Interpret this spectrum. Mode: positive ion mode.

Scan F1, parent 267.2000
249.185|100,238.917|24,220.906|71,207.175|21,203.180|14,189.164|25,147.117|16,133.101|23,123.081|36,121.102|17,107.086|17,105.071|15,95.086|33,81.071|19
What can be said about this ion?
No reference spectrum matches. Formula: undetermined. Retention time: 3273 s.

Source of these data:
Organism or sample type: Streptomyces coelicolor
Acquired on: Diones UltiMate 3000
Preparation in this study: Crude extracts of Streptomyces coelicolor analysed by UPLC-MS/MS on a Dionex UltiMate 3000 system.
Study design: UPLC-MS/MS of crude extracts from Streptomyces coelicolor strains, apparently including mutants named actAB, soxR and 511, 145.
Dataset: Streptomyces data August 2019
